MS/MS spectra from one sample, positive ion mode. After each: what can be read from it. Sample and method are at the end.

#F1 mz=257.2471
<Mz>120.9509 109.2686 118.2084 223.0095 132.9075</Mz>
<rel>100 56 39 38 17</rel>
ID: Best ion formula, uncertain: C16H33O2+. Much of the strong signal is not assigned to this ion. Eluted at 49.8 min.

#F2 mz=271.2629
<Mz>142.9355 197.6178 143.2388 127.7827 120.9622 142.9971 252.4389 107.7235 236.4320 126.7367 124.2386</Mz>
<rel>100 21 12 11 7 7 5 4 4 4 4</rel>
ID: Best ion formula, uncertain: C17H35O2+. Much of the strong signal is not assigned to this ion. Eluted at 50.0 min.

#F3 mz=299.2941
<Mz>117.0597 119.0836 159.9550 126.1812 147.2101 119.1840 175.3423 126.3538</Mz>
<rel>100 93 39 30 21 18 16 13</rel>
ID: Best ion formula, uncertain: C19H39O2+. Much of the strong signal is not assigned to this ion. Eluted at 50.1 min.

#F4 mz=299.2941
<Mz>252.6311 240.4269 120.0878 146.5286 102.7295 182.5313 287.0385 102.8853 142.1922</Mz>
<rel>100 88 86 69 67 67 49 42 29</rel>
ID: Best ion formula, uncertain: C19H39O2+. Much of the strong signal is not assigned to this ion. Eluted at 50.8 min.

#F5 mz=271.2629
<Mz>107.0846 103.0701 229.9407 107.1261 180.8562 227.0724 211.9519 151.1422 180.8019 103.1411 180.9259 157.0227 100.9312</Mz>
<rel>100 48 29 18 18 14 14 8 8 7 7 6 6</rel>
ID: Best ion formula, uncertain: C17H35O2+. Much of the strong signal is not assigned to this ion. Eluted at 50.8 min.

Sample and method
Species: Mostuea brunonis
MS platform: Agilent 6530 QTOF
Preparation in this study: Stem alkaloid extract analysed on an Agilent 6530 QTOF.
Material: stem
Extract: alkaloid extract
Method: Agilent 6530 QTOF
Project: Mostuea brunonis stem alkaloid extract
Keywords: Alkaloid, sarpagane, Gelsemiaceae
Accession: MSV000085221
